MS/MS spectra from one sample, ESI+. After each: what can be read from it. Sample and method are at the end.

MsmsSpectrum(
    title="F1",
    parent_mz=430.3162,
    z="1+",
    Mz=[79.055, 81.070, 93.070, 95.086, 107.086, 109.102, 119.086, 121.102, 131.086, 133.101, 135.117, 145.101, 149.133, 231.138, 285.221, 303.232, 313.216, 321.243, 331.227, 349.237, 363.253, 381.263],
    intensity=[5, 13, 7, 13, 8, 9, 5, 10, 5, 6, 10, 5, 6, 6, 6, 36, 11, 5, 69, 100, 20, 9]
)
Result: C23H44NO6+; most likely C23H40O6 as [M+NH4]+. No structure assigned. Eluted at 10.5 min.

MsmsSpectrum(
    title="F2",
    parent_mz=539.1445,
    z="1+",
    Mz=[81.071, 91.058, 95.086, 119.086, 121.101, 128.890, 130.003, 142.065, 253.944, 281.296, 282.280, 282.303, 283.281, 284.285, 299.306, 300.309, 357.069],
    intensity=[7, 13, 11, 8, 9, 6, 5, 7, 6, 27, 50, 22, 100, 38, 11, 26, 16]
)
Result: Fragments with one fitting formula: 121.101 C9H13+, 119.086 C9H11+, 95.086 C7H11+. Eluted at 11.2 min.

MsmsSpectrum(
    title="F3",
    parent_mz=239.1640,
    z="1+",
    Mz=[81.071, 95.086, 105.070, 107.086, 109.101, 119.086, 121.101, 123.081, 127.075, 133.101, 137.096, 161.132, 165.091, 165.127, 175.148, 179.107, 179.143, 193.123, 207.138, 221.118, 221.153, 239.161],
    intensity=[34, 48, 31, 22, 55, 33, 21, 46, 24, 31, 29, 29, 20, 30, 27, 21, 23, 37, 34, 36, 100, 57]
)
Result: Neutral losses: H2O to 221.153, CH4O to 207.138, C2H6O to 193.123, CH2O2 + H2O to 175.148. Fragments with one fitting formula: 165.127 C11H17O+, 127.075 C7H11O2+, 123.081 C8H11O+, 119.086 C9H11+, 109.101 C8H13+, 107.086 C8H11+, 105.070 C8H9+, 95.086 C7H11+, 81.071 C6H9+. Eluted at 9.8 min.

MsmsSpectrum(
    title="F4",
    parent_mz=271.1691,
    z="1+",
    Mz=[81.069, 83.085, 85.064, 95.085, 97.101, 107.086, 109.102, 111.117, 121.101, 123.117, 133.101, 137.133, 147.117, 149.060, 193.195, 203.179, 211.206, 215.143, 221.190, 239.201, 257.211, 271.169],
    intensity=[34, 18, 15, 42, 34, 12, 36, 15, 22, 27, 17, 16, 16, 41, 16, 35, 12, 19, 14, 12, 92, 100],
    ion=["C6H9+", "C6H11+", "C5H9O+", "C7H11+", "", "C8H11+", "C8H13+", "C8H15+", "C9H13+", "C9H15+", "C10H13+", "C10H17+", "C11H15+", "C9H9O2+", "", "", "", "C15H19O+ loss of C3H4O", "", "", "", "C18H23O2+ precursor"]
)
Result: Composition C18H23O2+; not identified further. Confidence 0.99. Eluted at 10.7 min.

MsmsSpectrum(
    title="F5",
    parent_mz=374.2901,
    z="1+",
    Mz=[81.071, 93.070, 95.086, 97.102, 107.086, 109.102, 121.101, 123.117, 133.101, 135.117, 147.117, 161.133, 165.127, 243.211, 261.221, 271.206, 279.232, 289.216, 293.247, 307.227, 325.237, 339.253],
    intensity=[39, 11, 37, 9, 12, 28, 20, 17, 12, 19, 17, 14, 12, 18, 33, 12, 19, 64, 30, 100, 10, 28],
    ion=["C6H9+", "C7H9+", "C7H11+", "C7H13+", "C8H11+", "C8H13+", "C9H13+", "C9H15+", "C10H13+", "C10H15+", "C11H15+", "C12H17+", "C11H17O+", "C18H27+", "C18H29O+", "C19H27O+", "", "", "", "", "", ""]
)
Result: C20H40NO5+; most likely C20H36O5 as [M+NH4]+. No structure assigned. Confidence 0.98. Eluted at 10.3 min.

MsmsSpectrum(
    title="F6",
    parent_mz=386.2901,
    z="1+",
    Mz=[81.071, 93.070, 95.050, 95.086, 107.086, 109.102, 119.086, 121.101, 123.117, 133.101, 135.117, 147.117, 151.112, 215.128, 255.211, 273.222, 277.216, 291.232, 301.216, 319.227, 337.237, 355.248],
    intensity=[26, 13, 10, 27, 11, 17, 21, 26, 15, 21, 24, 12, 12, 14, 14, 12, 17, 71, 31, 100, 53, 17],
    ion=["C6H9+", "C7H9+", "C6H7O+", "C7H11+", "C8H11+", "C8H13+", "C9H11+", "C9H13+", "C9H15+", "C10H13+", "C10H15+", "C11H15+", "C10H15O+", "C11H19O4+", "C19H27+", "C19H29O+", "", "", "", "", "", "C20H35O5+ loss of CH5N"]
)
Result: C21H40NO5+; most likely C21H36O5 as [M+NH4]+. No structure assigned. Confidence 0.98. Eluted at 10.3 min.

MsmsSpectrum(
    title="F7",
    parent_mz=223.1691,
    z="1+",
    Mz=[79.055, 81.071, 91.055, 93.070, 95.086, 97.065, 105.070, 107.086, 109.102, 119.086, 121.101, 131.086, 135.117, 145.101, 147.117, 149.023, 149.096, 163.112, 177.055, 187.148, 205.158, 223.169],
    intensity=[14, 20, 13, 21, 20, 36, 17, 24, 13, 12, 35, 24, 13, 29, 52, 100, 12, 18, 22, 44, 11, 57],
    ion=["C6H7+", "C6H9+", "C7H7+", "C7H9+", "C7H11+", "C6H9O+", "C8H9+", "C8H11+", "C8H13+", "C9H11+", "C9H13+", "", "C10H15+ loss of C4H8O2", "C11H13+ loss of C3H10O2", "C11H15+ loss of C3H8O2", "", "C10H13O+ loss of C4H10O", "C11H15O+ loss of C3H8O", "", "C14H19+ loss of 2 H2O", "C14H21O+ loss of H2O", "C14H23O2+ precursor"]
)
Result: Composition C14H23O2+; not identified further. Confidence 1.00. Eluted at 9.1 min.

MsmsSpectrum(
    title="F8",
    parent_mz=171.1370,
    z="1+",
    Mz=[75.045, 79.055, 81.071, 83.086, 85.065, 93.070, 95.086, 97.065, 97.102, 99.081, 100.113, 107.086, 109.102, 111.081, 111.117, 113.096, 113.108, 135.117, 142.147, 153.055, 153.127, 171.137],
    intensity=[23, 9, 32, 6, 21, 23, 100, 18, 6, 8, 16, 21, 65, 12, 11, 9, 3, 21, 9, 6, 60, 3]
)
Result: Neutral losses: H2O to 153.127, 2 H2O to 135.117, C2H4O2 to 111.117. Fragments with one fitting formula: 153.127 C10H17O+, 113.096 C7H13O+, 111.117 C8H15+, 111.081 C7H11O+, 109.102 C8H13+, 100.113 C6H14N+, 99.081 C6H11O+, 97.102 C7H13+, 97.065 C6H9O+, 95.086 C7H11+, 85.065 C5H9O+, 83.086 C6H11+, 81.071 C6H9+, 75.045 C3H7O2+. Eluted at 6.6 min.

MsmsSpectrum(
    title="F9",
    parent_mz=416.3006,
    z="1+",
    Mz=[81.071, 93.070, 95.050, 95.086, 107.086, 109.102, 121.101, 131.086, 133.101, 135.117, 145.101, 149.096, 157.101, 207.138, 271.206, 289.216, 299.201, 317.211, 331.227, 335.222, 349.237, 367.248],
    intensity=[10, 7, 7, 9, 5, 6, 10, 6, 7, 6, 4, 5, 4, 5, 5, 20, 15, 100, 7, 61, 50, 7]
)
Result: C22H42NO6+; most likely C22H38O6 as [M+NH4]+. No structure assigned. Eluted at 10.4 min.

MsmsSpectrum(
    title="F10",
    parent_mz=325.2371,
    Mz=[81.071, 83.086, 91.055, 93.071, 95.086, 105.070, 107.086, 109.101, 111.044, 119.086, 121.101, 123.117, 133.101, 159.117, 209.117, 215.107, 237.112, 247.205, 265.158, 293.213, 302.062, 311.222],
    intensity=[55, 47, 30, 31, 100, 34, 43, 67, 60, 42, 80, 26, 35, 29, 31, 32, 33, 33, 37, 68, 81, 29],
    ion=["C6H9+", "C6H11+", "C7H7+", "C7H9+", "C7H11+", "C8H9+", "C8H11+", "C8H13+", "C6H7O2+", "C9H11+", "C9H13+", "C9H15+", "C10H13+", "C12H15+", "", "", "", "", "", "", "", "C18H31O4+ loss of CH2"]
)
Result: C19H33O4+; most likely C19H32O4 as [M+H]+. No structure assigned. Confidence 0.84. Eluted at 10.8 min.
Candidates for C19H32O4 [M+H]+, with the chance of each: 10% Protolichesterinic acid, C=C1C(=O)OC(CCCCCCCCCCCCC)C1C(=O)O | 90% something else

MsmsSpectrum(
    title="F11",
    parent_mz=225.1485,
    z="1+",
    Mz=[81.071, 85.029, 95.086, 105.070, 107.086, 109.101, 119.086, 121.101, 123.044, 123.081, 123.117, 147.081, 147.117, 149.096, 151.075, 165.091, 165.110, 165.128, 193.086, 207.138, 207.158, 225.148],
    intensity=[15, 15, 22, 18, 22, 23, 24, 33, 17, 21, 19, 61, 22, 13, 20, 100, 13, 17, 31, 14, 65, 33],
    ion=["C6H9+", "C4H5O2+", "C7H11+", "C8H9+", "C8H11+", "C8H13+", "C9H11+", "C9H13+", "C7H7O2+", "C8H11O+", "C9H15+", "C10H11O+ loss of C3H10O2", "C11H15+ loss of C2H6O3", "C10H13O+ loss of C3H8O2", "C9H11O2+ loss of C4H10O", "C10H13O2+ loss of C3H8O", "", "C11H17O+ loss of C2H4O2", "", "C13H19O2+ loss of H2O", "", "C13H21O3+ precursor"]
)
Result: C13H21O3+; most likely C13H20O3 as [M+H]+. No structure assigned. Confidence 0.77. Eluted at 8.0 min.

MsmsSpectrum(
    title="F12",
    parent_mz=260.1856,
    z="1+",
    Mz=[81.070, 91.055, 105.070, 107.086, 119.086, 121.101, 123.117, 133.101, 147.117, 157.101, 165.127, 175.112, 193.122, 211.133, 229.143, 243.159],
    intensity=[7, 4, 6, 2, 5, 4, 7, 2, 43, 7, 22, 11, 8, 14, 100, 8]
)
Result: C13H26NO4+; most likely C13H22O4 as [M+NH4]+. No structure assigned. Eluted at 8.9 min.

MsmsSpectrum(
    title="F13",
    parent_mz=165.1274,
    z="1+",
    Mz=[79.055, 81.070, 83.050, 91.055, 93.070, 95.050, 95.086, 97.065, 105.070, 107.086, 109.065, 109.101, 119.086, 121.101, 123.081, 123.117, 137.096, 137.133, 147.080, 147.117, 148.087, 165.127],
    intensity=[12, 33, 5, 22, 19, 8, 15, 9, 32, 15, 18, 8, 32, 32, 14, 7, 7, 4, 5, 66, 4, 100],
    ion=["C6H7+ loss of C5H10O", "C6H9+ loss of C5H8O", "C5H7O+ loss of C6H10", "C7H7+ loss of C4H10O", "C7H9+ loss of C4H8O", "C6H7O+ loss of C5H10", "C7H11+ loss of C4H6O", "C6H9O+ loss of C5H8", "C8H9+ loss of C3H8O", "C8H11+ loss of C3H6O", "C7H9O+ loss of C4H8", "C8H13+ loss of C3H4O", "C9H11+ loss of C2H6O", "C9H13+ loss of C2H4O", "C8H11O+ loss of C3H6", "C9H15+ loss of C2H2O", "C9H13O+ loss of C2H4", "C10H17+ loss of CO", "", "C11H15+ loss of H2O", "", "C11H17O+ precursor"]
)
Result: C11H17O+; most likely C11H16O as [M+H]+. No structure assigned. Confidence 0.81. Eluted at 8.9 min.
Candidates for C11H16O [M+H]+, with the chance of each: 10% bicyclo[5.3.1]undec-7-en-2-one, O=C1CCCCC2=CCCC1C2 | 90% something else

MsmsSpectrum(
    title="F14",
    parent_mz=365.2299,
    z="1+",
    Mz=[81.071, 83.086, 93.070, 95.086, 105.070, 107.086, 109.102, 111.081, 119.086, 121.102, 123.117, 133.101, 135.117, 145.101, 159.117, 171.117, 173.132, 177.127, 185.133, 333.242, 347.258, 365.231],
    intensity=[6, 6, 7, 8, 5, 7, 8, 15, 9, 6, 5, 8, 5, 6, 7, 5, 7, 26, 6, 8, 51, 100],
    ion=["C6H9+", "C6H11+", "C7H9+", "C7H11+", "C8H9+", "C8H11+", "C8H13+", "C7H11O+", "C9H11+", "C9H13+", "C9H15+", "C10H13+", "C10H15+", "C11H13+", "C12H15+", "C13H15+", "C13H17+", "C12H17O+", "C14H17+", "", "", "C19H34NaO5+ precursor"]
)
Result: Ion formula probably C19H34NaO5+. This ion alone may not settle the call. Confidence 0.80. Eluted at 10.6 min.

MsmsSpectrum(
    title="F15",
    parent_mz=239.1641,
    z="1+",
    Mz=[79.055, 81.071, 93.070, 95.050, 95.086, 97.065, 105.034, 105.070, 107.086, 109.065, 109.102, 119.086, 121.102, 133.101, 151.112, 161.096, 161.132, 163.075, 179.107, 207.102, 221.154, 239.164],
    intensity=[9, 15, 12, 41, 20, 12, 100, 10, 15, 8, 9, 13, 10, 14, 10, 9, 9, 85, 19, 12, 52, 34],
    ion=["C6H7+", "C6H9+", "C7H9+", "C6H7O+", "C7H11+", "C6H9O+", "C7H5O+", "C8H9+", "C8H11+", "C7H9O+", "C8H13+", "C9H11+", "C9H13+", "C10H13+", "C10H15O+ loss of C4H8O2", "C11H13O+ loss of C3H10O2", "C12H17+ loss of C2H6O3", "", "C11H15O2+ loss of C3H8O", "", "C14H21O2+ loss of H2O", "C14H23O3+ precursor"]
)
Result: C14H23O3+; most likely C14H22O3 as [M+H]+. No structure assigned. Confidence 0.80. Eluted at 7.5 min.

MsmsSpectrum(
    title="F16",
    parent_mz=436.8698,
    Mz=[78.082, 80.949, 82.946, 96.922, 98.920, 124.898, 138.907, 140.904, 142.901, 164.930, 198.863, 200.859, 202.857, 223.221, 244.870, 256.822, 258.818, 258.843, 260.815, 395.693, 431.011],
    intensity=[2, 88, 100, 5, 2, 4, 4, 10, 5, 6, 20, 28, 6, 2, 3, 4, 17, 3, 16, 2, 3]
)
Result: Reads as inorganic or metal-containing ion. Confidence 0.80. Eluted at 0.6 min.

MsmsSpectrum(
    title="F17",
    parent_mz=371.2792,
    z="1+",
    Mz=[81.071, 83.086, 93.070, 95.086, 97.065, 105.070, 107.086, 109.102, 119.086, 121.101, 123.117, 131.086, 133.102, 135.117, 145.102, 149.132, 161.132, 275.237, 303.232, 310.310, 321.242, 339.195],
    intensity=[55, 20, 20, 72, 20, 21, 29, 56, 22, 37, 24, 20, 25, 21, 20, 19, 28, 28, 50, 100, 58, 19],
    ion=["C6H9+", "C6H11+", "C7H9+", "C7H11+", "C6H9O+", "C8H9+", "C8H11+", "C8H13+", "C9H11+", "C9H13+", "C9H15+", "C10H11+", "C10H13+", "C10H15+", "C11H13+", "C11H17+", "C12H17+", "C19H31O+ loss of C2H8O4", "C20H31O2+ loss of CH8O3", "", "", ""]
)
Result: C21H39O5+; most likely C21H38O5 as [M+H]+. No structure assigned. Confidence 0.87. Eluted at 10.4 min.

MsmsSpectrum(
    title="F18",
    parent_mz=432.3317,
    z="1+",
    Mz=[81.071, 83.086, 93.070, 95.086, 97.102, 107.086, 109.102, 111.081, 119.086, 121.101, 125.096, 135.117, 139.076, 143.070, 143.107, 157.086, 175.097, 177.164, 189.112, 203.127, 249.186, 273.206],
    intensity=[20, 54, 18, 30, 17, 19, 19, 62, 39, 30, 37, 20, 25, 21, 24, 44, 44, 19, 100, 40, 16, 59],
    ion=["C6H9+", "C6H11+", "C7H9+", "C7H11+", "C7H13+", "C8H11+", "C8H13+", "C7H11O+", "C9H11+", "C9H13+", "C8H13O+", "C10H15+", "C8H11O2+", "C7H11O3+", "C8H15O2+", "C8H13O3+", "C8H15O4+", "C13H21+", "C9H17O4+", "", "", ""]
)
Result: C23H46NO6+; most likely C23H42O6 as [M+NH4]+. No structure assigned. Confidence 0.79. Eluted at 11.1 min.

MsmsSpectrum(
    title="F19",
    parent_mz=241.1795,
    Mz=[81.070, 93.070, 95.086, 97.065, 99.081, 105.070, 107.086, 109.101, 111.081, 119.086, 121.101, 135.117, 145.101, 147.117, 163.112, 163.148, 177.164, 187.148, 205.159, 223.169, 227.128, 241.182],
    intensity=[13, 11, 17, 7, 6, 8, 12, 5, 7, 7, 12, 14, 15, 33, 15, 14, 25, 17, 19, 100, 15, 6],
    ion=["C6H9+", "C7H9+", "C7H11+", "C6H9O+", "C6H11O+", "C8H9+", "C8H11+", "C8H13+", "C7H11O+", "C9H11+", "C9H13+", "C10H15+", "C11H13+ loss of C3H12O3", "C11H15+ loss of C3H10O3", "C11H15O+ loss of C3H10O2", "C12H19+ loss of C2H6O3", "C13H21+ loss of CH2O2 + H2O", "C14H19+ loss of 3 H2O", "C14H21O+ loss of 2 H2O", "C14H23O2+ loss of H2O", "", "C14H25O3+ precursor"]
)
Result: C14H25O3+; most likely C14H24O3 as [M+H]+. No structure assigned. Confidence 0.90. Eluted at 8.6 min.

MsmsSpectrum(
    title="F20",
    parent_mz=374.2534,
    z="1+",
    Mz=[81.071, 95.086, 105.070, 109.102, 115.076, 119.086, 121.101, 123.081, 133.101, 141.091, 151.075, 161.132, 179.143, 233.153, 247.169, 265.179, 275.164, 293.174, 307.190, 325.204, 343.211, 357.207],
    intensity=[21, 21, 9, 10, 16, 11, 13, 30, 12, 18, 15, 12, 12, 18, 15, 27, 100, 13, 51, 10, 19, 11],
    ion=["C6H9+", "C7H11+", "C8H9+", "C8H13+", "C6H11O2+", "C9H11+", "C9H13+", "C8H11O+", "C10H13+", "C8H13O2+", "C9H11O2+", "C12H17+", "C12H19O+", "", "C16H23O2+", "", "", "", "C18H27O4+ loss of CH9NO2", "", "", ""]
)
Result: C19H36NO6+; most likely C19H32O6 as [M+NH4]+. No structure assigned. Confidence 0.94. Eluted at 10.0 min.

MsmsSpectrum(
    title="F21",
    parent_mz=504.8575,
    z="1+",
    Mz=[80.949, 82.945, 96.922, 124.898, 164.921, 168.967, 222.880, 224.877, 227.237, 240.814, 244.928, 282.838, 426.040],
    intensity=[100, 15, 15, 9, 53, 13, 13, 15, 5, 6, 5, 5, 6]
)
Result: Reads as inorganic or metal-containing ion. Confidence 0.80. Eluted at 0.6 min.

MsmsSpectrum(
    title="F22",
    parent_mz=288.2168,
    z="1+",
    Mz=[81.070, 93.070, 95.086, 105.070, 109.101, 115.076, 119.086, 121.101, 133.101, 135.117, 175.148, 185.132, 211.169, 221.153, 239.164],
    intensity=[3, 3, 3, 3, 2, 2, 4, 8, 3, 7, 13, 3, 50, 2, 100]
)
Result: C15H30NO4+; most likely C15H26O4 as [M+NH4]+. No structure assigned. Eluted at 9.3 min.

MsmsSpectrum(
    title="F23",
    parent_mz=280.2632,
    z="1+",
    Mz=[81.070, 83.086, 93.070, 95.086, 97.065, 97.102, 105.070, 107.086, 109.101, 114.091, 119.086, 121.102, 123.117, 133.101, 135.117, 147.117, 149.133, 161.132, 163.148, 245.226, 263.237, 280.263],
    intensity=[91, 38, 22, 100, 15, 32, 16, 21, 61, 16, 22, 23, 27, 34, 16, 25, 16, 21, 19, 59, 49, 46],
    ion=["C6H9+", "C6H11+", "C7H9+", "C7H11+", "C6H9O+", "C7H13+", "C8H9+", "C8H11+", "C8H13+", "C6H12NO+", "C9H11+", "C9H13+", "C9H15+", "C10H13+", "C10H15+", "C11H15+", "C11H17+", "", "C12H19+", "C18H29+ loss of H2O + NH3", "C18H31O+ loss of NH3", "C18H34NO+ precursor"]
)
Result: Likely the lipid FA 18:2 amide (C18H33NO, [M+H]+). Confidence 0.79. Eluted at 11.3 min.

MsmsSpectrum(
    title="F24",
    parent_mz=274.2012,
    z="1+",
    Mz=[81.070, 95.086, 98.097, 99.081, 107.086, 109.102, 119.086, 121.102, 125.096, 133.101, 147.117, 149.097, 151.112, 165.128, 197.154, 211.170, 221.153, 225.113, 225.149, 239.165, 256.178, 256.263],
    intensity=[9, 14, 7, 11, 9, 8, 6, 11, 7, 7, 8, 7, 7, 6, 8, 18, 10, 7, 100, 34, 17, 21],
    ion=["C6H9+", "C7H11+", "C6H12N+", "C6H11O+", "C8H11+", "C8H13+", "C9H11+", "C9H13+", "C8H13O+", "C10H13+", "C11H15+", "C10H13O+", "", "C11H17O+", "C12H21O2+ loss of C2H7NO2", "C13H23O2+ loss of CH5NO2", "", "", "C13H21O3+ loss of CH7NO", "C14H23O3+ loss of H2O + NH3", "", ""]
)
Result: Ion formula probably C14H28NO4+. Confidence 0.82. Eluted at 7.9 min.

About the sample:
Source given for the study: environmental samples
Acquired on: Q Exactive
Preparation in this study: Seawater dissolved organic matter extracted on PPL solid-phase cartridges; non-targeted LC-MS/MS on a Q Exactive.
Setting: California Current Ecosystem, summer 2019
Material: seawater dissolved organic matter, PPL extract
Extract: PPL solid-phase extraction
Title: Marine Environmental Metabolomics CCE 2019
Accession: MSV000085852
